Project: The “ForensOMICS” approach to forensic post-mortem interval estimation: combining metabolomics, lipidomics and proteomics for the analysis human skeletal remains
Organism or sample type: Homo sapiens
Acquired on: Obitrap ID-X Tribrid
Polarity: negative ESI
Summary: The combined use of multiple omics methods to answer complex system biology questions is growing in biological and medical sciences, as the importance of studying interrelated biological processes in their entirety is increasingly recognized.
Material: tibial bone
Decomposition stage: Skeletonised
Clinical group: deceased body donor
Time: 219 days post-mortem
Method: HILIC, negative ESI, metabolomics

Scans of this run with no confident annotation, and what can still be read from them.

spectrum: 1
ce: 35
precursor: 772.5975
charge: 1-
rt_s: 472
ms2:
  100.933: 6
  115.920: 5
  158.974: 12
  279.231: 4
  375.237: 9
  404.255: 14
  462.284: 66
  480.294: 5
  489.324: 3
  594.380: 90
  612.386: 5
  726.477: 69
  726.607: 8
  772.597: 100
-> Fragment formulas: 375.237 C19H35O7-, 279.231 C18H31O2-. Composition C43H82NO10-; not identified further. The spectrum may be mixed.

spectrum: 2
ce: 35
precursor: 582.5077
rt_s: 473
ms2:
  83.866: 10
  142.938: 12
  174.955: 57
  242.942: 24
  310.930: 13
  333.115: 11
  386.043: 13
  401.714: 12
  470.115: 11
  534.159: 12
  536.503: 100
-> Precursor loses CH2O2 to 536.503. Tentative composition C35H68NO5-. Much of the strong signal is not assigned to this ion.

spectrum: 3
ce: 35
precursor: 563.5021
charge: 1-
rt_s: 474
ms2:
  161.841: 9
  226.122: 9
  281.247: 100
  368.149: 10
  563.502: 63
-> Tentative composition C36H67O4-. Confidence 0.85.

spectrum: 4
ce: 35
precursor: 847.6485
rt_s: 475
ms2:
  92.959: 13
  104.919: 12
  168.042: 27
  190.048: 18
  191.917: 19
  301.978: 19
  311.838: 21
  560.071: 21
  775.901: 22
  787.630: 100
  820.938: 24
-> Precursor loses C2H4O2 to 787.630. Tentative composition C46H92N2O9P-. This scan alone may not settle the call.

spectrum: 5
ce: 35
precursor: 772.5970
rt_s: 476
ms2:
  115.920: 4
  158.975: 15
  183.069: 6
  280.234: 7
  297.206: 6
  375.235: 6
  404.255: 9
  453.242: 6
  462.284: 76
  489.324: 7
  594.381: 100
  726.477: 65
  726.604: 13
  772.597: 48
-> Fragments: 375.235 C19H35O7-, 297.206 C17H29O4-. Composition C43H82NO10-; not identified further. Much of the strong signal is not assigned to this ion. The spectrum may be mixed.

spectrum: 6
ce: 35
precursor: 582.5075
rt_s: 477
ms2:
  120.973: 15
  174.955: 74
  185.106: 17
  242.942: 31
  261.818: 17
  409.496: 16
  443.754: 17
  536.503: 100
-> Precursor loses CH2O2 to 536.503. Tentative composition C35H68NO5-. Much of the strong signal is not assigned to this ion.

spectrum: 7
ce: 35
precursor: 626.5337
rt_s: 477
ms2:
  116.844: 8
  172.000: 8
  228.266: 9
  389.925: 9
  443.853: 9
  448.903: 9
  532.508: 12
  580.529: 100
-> Precursor loses CH2O2 to 580.529. Peaks explained: 580.529 C36H70NO4-, 532.508 C35H66NO2-. Tentative composition C37H72NO6-. Confidence 0.71.

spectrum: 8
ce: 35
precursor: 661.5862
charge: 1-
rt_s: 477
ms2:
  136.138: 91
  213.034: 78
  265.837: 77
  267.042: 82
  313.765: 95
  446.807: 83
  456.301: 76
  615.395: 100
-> Likely inorganic or metal-containing ion. This scan alone may not settle the call. Confidence 0.78.

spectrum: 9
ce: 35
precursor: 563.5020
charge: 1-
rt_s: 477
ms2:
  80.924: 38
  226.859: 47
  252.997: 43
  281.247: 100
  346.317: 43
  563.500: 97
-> Composition C36H67O4-; not identified further. This scan alone may not settle the call.

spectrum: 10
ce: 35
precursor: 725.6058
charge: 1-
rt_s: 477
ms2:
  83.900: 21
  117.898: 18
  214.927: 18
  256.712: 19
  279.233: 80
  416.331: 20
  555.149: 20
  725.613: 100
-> Tentative composition C47H81O5-.

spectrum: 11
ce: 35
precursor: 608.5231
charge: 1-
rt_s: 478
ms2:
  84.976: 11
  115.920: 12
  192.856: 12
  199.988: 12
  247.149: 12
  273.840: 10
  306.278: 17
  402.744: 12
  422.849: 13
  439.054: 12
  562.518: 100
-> Precursor loses CH2O2 to 562.518. Peaks explained: 562.518 C36H68NO3-, 306.278 C20H36NO-, 247.149 C19H19-. Tentative composition C37H70NO5-. Confidence 0.75.

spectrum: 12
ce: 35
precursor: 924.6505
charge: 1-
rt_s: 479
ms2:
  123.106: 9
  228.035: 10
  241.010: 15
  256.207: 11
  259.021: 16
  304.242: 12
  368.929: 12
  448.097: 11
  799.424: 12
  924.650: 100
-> Fragment formulas: 256.207 C18H26N-, 241.010 C6H10O8P-. Tentatively the lipid PI-Cer 42:0;O4 (C48H96NO13P, [M-H]-). Confidence 0.69.

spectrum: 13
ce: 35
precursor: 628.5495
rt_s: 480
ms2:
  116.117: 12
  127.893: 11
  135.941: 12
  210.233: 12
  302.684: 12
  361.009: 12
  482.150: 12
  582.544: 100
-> Precursor loses CH2O2 to 582.544. Tentative composition C37H74NO6-. Confidence 0.75.

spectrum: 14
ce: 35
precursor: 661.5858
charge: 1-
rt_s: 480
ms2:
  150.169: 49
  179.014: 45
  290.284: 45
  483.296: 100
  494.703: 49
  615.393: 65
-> Likely inorganic or metal-containing ion. This scan alone may not settle the call. Confidence 0.78.

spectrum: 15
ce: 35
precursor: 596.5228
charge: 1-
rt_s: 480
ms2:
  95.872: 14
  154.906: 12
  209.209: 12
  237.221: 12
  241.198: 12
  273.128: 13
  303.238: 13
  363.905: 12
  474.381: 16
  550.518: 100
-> Precursor loses CH2O2 to 550.518. Main product ions: 550.518 C35H68NO3-, 237.221 C16H29O-. Tentative composition C36H70NO5-. Confidence 0.69.

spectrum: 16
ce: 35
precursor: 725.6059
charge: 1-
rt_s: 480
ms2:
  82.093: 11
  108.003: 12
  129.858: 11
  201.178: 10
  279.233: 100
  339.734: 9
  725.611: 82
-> Tentative composition C47H81O5-.

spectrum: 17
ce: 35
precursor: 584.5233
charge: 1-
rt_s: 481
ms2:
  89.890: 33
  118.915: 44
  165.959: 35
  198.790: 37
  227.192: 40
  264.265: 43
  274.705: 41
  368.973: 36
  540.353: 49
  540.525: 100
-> Likely inorganic or metal-containing ion. Confidence 0.65.

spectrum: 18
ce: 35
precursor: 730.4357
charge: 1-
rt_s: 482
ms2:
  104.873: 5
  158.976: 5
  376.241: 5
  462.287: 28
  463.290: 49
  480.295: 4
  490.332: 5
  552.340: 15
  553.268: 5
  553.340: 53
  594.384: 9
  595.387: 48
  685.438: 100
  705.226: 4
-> Formula candidates: C37H64NO13- 0.41.

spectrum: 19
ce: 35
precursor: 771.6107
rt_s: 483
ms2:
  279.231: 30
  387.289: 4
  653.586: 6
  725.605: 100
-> Precursor loses CH2O2 to 725.605. Tentative composition C48H83O7-. Another ion of the same compound would help confirm this. Confidence 0.69.

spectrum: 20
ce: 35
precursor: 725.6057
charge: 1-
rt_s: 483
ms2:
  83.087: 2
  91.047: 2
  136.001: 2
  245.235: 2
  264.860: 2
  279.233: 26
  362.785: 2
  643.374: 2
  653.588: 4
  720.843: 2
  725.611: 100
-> Tentative composition C47H81O5-.

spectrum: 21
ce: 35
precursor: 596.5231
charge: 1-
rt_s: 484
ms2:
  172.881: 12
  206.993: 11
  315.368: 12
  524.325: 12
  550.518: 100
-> Precursor loses CH2O2 to 550.518. Tentative composition C36H70NO5-. Likely class: Sphingolipids. Confidence 0.82.

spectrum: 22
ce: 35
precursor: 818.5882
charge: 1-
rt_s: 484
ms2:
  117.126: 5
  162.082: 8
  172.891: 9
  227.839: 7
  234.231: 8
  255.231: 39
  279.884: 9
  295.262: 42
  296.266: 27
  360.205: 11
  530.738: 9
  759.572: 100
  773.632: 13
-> Fragments: 295.262 C19H35O2-, 255.231 C16H31O2-. Likely the lipid PC 35:1 (C43H84NO8P, [M+HCOO]-). Confidence 0.79.

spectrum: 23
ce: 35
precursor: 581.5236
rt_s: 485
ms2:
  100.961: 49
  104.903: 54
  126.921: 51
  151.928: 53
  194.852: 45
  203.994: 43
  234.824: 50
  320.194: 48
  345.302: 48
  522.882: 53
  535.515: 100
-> Likely inorganic or metal-containing ion. Confidence 0.65.

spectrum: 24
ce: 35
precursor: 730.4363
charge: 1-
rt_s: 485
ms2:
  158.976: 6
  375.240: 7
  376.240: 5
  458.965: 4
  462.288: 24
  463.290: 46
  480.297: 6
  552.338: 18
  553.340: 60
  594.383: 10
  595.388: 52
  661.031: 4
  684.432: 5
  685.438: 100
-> Formula candidates: C37H64NO13- 0.56. Under C37H64NO13-: fragment formulas: 595.388 C33H55O9-, 553.340 C30H49O9-, 552.338 C26H50NO11-, 480.297 C26H42NO7-, 463.290 C23H43O9-, 462.288 C26H40NO6-.

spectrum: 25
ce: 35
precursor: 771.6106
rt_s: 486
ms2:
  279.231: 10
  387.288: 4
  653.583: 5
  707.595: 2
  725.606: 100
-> Precursor loses CH2O2 to 725.606. Tentative composition C48H83O7-. Another ion of the same compound would help confirm this. Confidence 0.69.

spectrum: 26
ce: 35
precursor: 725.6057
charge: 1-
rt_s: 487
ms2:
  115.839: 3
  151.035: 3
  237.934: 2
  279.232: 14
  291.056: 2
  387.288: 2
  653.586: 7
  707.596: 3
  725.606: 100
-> Precursor loses H2O to 707.596. Main product ions: 707.596 C47H79O4-, 653.586 C44H77O3-, 387.288 C25H39O3-, 279.232 C18H31O2-. Tentative composition C47H81O5-.

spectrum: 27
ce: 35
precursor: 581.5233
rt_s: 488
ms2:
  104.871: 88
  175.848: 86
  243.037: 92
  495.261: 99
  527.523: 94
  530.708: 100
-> Likely inorganic or metal-containing ion. Confidence 0.65. The spectrum may be mixed.

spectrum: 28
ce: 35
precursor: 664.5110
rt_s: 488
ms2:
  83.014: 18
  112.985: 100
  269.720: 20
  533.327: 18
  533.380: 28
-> Tentative composition C37H71NNaO7-. Another ion of the same compound would help confirm this. Confidence 0.66.

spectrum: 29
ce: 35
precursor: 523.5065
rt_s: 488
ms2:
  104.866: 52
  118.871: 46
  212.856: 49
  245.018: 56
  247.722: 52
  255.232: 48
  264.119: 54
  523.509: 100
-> Composition C34H67O3-; not identified further. This scan alone may not settle the call. Much of the strong signal is not assigned to this ion.
